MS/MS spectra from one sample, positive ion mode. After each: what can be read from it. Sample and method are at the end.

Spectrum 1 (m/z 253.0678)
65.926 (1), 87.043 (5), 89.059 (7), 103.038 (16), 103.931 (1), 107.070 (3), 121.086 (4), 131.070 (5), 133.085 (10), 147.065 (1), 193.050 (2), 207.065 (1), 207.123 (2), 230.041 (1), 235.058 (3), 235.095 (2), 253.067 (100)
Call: Assigned ions: 133.085 C6H13O3+, 131.070 C6H11O3+, 103.038 C4H7O3+, 89.059 C4H9O2+. Ion C10H14NaO6+, likely [M+Na]+ of C10H14O6; structure open. Confidence 0.83. RT = 2.3 min

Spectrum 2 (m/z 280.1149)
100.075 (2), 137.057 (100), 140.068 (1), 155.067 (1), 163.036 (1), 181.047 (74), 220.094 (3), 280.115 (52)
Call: Main product ions: 181.047 C7H10NaO4+, 137.057 C6H10NaO2+. Ion C12H19NNaO5+, likely [M+Na]+ of C12H19NO5; structure open. Class: Carboxylic acids and derivatives. Confidence 0.76. RT = 3.1 min

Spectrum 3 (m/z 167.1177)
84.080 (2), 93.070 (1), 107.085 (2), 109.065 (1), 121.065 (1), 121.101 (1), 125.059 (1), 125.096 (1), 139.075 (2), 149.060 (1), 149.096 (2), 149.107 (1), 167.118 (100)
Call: Fragments: 149.107 C9H13N2+, 125.096 C8H13O+, 121.065 C8H9O+, 109.065 C7H9O+, 107.085 C8H11+, 84.080 C5H10N+. Ion C9H15N2O+, likely [M+H]+ of C9H14N2O; structure open. Confidence 0.86. RT = 3.2 min

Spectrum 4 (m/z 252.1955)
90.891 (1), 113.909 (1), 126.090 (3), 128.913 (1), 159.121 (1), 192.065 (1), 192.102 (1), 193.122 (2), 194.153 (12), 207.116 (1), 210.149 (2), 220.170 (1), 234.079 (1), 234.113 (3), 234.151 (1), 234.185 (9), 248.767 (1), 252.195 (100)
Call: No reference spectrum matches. Candidate ion formulas, none certain: C15H26NO2+ 0.92. If right, neutral C15H25NO2, [M+H]+. Under C15H26NO2+: assigned ions: 234.185 C15H24NO+, 210.149 C12H20NO2+, 194.153 C12H20NO+, 126.090 C7H12NO+. Neutral losses: H2O to 234.185, CH4O to 220.170, C3H6 to 210.149, C3H9N to 193.122. RT = 3.7 min

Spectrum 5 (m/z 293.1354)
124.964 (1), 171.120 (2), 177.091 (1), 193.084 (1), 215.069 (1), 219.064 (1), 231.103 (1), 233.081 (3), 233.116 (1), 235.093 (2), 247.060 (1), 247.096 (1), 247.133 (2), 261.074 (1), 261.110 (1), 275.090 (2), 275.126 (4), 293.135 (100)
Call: Assigned ions: 261.110 C13H18NaO4+, 235.093 C11H16NaO4+, 233.116 C14H17O3+, 193.084 C9H14NaO3+, 177.091 C11H13O2+. Tentative composition C14H22NaO5+. RT = 4.5 min

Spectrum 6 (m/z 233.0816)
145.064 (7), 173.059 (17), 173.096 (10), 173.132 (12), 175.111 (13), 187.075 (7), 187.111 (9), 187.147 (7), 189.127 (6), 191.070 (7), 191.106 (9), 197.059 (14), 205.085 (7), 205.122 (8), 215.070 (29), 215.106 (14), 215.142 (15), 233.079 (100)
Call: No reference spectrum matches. No confident formula. Neutral losses: 2 H2O to 197.059, CH2O2 to 187.075. RT = 5.7 min

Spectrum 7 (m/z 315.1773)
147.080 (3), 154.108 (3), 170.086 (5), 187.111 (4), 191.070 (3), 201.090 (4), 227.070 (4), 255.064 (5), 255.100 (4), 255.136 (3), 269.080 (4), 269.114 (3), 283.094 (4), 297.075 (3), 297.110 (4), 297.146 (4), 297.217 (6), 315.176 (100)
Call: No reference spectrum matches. No confident formula. Small ions: 154.108 C6H12N5+. RT = 5.9 min

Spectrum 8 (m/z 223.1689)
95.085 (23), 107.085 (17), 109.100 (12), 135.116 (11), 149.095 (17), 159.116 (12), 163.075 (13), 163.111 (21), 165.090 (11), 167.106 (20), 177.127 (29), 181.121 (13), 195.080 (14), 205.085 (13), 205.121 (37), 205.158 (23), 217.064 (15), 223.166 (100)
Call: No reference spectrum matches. No confident formula. Neutral losses: H2O to 205.158, C3H6 to 181.121, C2H6O to 177.127, C4H8 to 167.106. Small ions: 163.111 C11H15O+, 149.095 C10H13O+, 109.100 C8H13+, 107.085 C8H11+, 95.085 C7H11+. RT = 5.9 min

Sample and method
Source given for the study: environmental samples
Instrument: LTQ Orbitrap Elite
Sample metadata: method: LC-MS/MS positive mode, LTQ Orbitrap Elite; latitude and longitude as deposited: 32.87 N, 117.25 W; material: aerosol; setting: coastal air
Project: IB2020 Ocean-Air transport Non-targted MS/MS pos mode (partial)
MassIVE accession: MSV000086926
